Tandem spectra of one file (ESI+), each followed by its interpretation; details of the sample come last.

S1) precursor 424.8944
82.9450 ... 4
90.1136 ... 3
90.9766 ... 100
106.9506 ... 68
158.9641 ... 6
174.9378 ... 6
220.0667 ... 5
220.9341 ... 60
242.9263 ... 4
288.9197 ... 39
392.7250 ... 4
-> Likely inorganic or metal-containing ion. Eluted at 14 s.

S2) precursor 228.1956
67.0545 ... 7 [C5H7+]
69.0703 ... 6 [C5H9+]
81.0700 ... 15 [C6H9+]
83.0854 ... 6 [C6H11+]
95.0856 ... 45 [C7H11+]
97.1011 ... 7 [C7H13+]
101.1058 ... 6
109.1012 ... 26 [C8H13+]
114.0555 ... 7 [C5H8NO2+]
129.0659 ... 8
157.0605 ... 100
158.0642 ... 14
175.1481 ... 24 [C13H19+]
210.1860 ... 11 [C13H24NO+]
-> The ion is C13H26NO2+. Eluted at 283 s.

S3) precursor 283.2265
55.0185 ... 8 [C3H3O+]
55.0549 ... 6 [C4H7+]
57.0704 ... 5 [C4H9+]
69.0702 ... 14 [C5H9+]
72.0336 ... 5
73.0289 ... 24 [C3H5O2+]
79.9852 ... 5
83.0856 ... 23 [C6H11+]
95.0851 ... 6 [C7H11+]
97.1011 ... 7 [C7H13+]
121.1014 ... 6 [C9H13+]
129.0544 ... 5 [C6H9O3+]
182.7874 ... 6
283.2250 ... 100 [precursor]
-> A weak lead: MG 14:1, C17H32O4, [M+H-H2O]+. Eluted at 337 s.

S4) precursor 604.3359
58.0416 ... 3
70.0653 ... 79 [C4H8N+]
72.0811 ... 29 [C4H10N+]
73.0607 ... 3
86.0965 ... 25 [C5H12N+]
87.0512 ... 4
120.0805 ... 42 [C8H10N+]
132.1019 ... 9 [C6H14NO2+]
178.1070 ... 5 [C7H16NO4+]
181.0976 ... 6 [C9H13N2O2+]
209.0930 ... 7 [C10H13N2O3+]
219.1499 ... 29 [C13H19N2O+]
220.1534 ... 4
229.1547 ... 100 [C11H21N2O3+]
230.1561 ... 6
247.1445 ... 7 [C14H19N2O2+]
593.9942 ... 5
-> C30H46N5O8+; most likely C30H45N5O8 as [M+H]+. No structure assigned. Eluted at 193 s.

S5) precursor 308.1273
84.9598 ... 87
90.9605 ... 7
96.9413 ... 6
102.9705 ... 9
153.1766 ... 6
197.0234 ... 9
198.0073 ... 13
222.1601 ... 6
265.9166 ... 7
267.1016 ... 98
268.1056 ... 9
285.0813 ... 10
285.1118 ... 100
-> Tentative composition C19H18NO3+. This ion alone may not settle the call. Much of the strong signal is not assigned to this ion. Eluted at 235 s.

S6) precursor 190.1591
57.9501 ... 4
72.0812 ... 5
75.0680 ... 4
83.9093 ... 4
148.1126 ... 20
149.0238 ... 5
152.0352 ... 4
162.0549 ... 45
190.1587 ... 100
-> Tentative composition C13H20N+. A better scan would help confirm this. Eluted at 190 s.

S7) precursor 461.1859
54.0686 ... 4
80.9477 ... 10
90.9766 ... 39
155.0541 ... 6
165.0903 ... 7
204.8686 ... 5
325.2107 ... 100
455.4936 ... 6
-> Unassigned. Eluted at 474 s.

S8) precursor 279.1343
70.0654 ... 100 [C4H8N+]
72.0813 ... 10 [C4H10N+]
86.0964 ... 8 [C5H12N+]
90.9557 ... 5
120.0808 ... 98 [C8H10N+]
129.1020 ... 12 [C6H13N2O+]
257.7910 ... 6
271.1925 ... 7
-> [M+H]+ of C14H18N2O4; a weak lead is prolyltyrosine, O=C(O)C(Cc1ccc(O)cc1)NC(=O)C1CCCN1 or something close to it. Class: Carboxylic acids and derivatives. Eluted at 148 s.
Chance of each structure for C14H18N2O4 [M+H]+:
  0.36 prolyltyrosine, O=C(O)C(Cc1ccc(O)cc1)NC(=O)C1CCCN1
  0.64 something else

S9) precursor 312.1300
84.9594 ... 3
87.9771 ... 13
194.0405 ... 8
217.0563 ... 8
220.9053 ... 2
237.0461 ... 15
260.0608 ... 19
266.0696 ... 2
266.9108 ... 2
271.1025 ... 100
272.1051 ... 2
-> No confident match or formula. Eluted at 242 s.

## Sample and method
Sample origin: Rattus norvegicus
Acquired on: Q Exactive
Material: cecum
Setting: site NY
Extract: 50% MeOH
Method: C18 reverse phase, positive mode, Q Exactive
Study: CMI - SEED - Cecum Metabolomics
Keywords: rat, cecum, SEED, CMI
